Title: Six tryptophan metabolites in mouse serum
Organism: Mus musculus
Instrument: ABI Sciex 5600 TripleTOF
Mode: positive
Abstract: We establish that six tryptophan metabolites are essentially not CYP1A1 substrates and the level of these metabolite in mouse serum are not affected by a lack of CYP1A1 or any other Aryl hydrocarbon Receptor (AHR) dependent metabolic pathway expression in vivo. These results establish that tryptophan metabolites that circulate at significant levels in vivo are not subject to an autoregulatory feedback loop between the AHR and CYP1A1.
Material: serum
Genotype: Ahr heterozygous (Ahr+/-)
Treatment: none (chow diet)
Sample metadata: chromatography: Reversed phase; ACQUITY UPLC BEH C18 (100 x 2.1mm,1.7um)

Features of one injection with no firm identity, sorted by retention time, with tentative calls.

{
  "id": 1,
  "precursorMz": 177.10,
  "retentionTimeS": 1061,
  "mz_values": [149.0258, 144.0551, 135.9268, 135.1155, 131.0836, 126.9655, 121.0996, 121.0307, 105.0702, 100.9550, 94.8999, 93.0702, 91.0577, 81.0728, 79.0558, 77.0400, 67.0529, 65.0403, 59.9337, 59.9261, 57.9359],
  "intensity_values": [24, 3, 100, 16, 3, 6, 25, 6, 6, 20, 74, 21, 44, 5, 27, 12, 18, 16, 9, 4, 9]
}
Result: By mass alone: 93.0702 C7H9+.

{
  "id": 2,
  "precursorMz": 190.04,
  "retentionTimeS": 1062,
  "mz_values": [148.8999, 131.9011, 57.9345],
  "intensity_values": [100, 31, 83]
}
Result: Likely inorganic or metal-containing ion. This scan alone may not settle the call. (p = 0.78)

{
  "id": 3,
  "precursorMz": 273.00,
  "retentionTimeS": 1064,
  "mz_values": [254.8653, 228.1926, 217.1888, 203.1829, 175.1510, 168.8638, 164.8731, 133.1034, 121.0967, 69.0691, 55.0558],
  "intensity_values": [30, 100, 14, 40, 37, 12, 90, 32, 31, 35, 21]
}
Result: Likely inorganic or metal-containing ion. This scan alone may not settle the call. (p = 0.78)

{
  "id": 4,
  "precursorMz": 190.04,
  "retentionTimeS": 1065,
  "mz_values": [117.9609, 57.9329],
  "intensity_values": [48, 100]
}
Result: Likely inorganic or metal-containing ion. This scan alone may not settle the call. (p = 0.78)

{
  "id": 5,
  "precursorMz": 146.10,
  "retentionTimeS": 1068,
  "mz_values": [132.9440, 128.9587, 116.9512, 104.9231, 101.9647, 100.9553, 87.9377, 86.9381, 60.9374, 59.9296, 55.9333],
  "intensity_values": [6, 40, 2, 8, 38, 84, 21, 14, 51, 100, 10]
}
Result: Likely inorganic or metal-containing ion. (p = 0.80)

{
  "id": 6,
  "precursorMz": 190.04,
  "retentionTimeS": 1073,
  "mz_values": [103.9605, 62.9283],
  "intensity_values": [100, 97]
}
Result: Likely inorganic or metal-containing ion. This scan alone may not settle the call. (p = 0.78)

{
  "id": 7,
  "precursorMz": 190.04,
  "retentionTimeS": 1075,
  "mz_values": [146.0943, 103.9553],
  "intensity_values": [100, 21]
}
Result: Likely inorganic or metal-containing ion. This scan alone may not settle the call. (p = 0.78)

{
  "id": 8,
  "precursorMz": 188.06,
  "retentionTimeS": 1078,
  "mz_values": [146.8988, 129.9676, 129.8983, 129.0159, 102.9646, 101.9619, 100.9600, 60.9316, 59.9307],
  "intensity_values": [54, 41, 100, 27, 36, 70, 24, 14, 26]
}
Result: Likely inorganic or metal-containing ion. (p = 0.80)

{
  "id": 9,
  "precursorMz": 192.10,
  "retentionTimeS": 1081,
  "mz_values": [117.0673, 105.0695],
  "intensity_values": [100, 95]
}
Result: Likely inorganic or metal-containing ion. This scan alone may not settle the call. (p = 0.78)

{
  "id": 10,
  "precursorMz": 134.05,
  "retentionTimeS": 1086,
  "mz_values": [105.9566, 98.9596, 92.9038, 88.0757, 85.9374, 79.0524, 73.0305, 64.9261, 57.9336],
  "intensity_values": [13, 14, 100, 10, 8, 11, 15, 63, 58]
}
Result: Likely inorganic or metal-containing ion. (p = 0.80)

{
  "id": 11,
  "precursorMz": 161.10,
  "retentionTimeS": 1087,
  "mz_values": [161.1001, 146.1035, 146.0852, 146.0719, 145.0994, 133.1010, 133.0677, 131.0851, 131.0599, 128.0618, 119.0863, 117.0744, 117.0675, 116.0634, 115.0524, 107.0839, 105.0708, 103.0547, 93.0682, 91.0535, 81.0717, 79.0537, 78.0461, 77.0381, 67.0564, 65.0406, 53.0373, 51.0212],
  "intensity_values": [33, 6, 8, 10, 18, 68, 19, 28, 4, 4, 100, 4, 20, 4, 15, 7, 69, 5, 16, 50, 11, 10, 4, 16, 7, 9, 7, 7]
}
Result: No annotation.

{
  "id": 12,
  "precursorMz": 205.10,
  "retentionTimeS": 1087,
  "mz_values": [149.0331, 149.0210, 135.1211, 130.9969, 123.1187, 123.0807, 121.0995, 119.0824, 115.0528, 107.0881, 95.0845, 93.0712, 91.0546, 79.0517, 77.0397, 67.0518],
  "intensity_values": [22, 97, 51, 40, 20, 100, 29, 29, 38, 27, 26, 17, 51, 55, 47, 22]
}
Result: By mass alone: 91.0546 C7H7+. Often a marker: 91.0546 (benzyl or tropylium); isomers are possible.

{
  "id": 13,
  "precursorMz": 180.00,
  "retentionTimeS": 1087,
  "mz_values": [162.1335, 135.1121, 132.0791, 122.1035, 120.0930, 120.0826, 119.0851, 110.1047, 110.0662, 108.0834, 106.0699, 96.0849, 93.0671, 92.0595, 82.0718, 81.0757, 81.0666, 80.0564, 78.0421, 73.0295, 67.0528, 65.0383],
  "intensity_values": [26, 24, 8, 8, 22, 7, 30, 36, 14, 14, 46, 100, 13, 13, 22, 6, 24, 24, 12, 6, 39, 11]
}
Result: No confident match or formula.

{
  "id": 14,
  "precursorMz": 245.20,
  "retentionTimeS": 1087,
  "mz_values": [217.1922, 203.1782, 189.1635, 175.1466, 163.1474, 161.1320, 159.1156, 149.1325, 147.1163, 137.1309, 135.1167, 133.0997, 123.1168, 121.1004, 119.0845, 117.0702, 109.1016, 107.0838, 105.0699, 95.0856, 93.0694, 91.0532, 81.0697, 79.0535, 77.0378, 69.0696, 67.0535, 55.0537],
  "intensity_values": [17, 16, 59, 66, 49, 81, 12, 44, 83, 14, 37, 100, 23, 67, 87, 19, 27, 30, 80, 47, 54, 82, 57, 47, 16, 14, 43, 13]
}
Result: Likely inorganic or metal-containing ion. This scan alone may not settle the call. (p = 0.78)

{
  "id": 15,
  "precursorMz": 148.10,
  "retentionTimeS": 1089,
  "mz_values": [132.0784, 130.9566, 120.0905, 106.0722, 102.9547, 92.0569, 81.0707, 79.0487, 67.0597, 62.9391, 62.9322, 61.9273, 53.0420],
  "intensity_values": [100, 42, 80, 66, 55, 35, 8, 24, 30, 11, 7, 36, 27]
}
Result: Likely inorganic or metal-containing ion. This scan alone may not settle the call. (p = 0.78)

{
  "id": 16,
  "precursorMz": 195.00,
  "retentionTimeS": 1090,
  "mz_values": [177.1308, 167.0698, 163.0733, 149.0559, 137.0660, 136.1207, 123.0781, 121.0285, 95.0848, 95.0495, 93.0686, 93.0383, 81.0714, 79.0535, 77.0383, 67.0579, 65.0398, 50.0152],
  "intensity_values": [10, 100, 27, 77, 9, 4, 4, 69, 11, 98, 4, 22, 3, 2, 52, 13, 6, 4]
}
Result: Unknown.

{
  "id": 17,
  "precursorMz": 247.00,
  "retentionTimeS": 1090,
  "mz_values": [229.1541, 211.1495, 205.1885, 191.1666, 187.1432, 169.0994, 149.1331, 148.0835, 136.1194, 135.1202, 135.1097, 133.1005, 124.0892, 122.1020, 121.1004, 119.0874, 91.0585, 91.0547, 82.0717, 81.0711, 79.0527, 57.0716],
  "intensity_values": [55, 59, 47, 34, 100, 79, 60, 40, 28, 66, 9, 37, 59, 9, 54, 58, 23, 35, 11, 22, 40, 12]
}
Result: Likely inorganic or metal-containing ion. This scan alone may not settle the call. (p = 0.78)

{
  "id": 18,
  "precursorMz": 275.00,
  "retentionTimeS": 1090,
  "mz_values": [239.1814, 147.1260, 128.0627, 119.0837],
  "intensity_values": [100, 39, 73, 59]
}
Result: Likely inorganic or metal-containing ion. This scan alone may not settle the call. (p = 0.78)

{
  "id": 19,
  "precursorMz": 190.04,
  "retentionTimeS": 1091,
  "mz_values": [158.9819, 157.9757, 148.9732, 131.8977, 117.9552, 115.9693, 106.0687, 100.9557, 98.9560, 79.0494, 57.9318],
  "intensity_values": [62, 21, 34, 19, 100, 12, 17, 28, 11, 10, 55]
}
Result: Likely inorganic or metal-containing ion. This scan alone may not settle the call. (p = 0.78)
